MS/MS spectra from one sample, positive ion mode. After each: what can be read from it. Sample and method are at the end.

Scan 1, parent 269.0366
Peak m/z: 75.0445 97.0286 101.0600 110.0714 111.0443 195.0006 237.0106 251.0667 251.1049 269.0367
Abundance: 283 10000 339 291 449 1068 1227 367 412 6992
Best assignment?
Formula candidates: C16H10ClO2+ (score 0.57, explains 57%). Neutral losses: CH4O to 237.0106. Observed at 53 s.

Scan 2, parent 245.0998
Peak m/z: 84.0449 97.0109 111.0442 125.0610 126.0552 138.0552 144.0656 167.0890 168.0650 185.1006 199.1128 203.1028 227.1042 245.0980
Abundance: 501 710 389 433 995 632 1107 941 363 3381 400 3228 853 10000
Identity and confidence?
Small ions: 138.0552 C7H8NO2+, 126.0552 C6H8NO2+, 84.0449 C4H6NO+. Observed at 60 s.

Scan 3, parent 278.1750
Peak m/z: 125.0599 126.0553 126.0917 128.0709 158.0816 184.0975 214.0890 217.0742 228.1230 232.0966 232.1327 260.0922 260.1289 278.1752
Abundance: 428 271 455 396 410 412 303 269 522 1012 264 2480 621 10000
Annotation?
Neutral losses: C2H6O to 232.1327. Small ions: 158.0816 C7H12NO3+, 128.0709 C6H10NO2+, 126.0917 C7H12NO+, 126.0553 C6H8NO2+, 125.0599 C7H9O2+. Observed at 137 s.

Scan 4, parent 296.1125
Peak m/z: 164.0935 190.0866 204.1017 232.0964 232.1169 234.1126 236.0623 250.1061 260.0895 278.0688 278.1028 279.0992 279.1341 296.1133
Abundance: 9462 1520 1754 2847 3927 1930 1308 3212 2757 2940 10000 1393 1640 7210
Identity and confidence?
Tentative composition C14H18NO6+. Observed at 151 s.

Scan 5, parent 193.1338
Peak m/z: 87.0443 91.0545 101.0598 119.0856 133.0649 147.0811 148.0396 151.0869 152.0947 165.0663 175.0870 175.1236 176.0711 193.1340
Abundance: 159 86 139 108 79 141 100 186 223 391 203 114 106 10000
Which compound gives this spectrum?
Ion formula C11H17N2O+; adduct and structure open. Observed at 154 s.

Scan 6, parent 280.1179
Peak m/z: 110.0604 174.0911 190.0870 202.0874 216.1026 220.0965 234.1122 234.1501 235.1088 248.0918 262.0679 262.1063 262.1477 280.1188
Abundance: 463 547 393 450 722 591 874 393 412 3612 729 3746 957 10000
annotation: [C6H8NO+] [C11H12NO+] [C11H12NO2+ (C3H6O3 lost)] [C12H12NO2+ (C2H6O3 lost)] [C13H14NO2+ (CH2O2 + H2O lost)] [C12H14NO3+ (C2H4O2 lost)] [C13H16NO3+ (CH2O2 lost)] - - [C13H14NO4+ (CH4O lost)] - - - [C14H18NO5+ precursor]
Best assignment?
Ion formula C14H18NO5+; adduct and structure open. Estimated probability 1.00. Observed at 156 s.

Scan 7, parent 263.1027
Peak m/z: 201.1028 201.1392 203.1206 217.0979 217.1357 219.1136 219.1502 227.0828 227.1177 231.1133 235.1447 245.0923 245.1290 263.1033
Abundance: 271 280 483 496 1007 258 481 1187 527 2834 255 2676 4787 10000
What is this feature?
Tentative composition C13H15N2O4+. May be an in-source fragment. Observed at 166 s.

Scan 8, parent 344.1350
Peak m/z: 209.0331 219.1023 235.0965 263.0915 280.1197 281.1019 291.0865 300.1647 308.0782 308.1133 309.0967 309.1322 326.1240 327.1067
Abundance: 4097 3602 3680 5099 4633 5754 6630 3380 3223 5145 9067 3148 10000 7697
annotation: [C9H7NO5+•] [C13H15O3+] [C13H15O4+] [C14H15O5+ (CH7NO3 lost)] - [C14H17O6+ (CH5NO2 lost)] [C15H15O6+ (2 H2O + NH3 lost)] - - [C15H18NO6+ (2 H2O lost)] [C15H17O7+ (H2O + NH3 lost)] - [C15H20NO7+ (H2O lost)] [C15H19O8+ (NH3 lost)]
Best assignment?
Tentative composition C15H22NO8+. Estimated probability 0.59. Observed at 167 s.

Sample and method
Source given for the study: environmental samples
Acquired on: Q-Exactive
Preparation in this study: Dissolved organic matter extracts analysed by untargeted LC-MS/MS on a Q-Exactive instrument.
Method: Q-Exactive LC-MS/MS
Material: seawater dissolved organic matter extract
Study: DOM Scripps Pier - 02162016
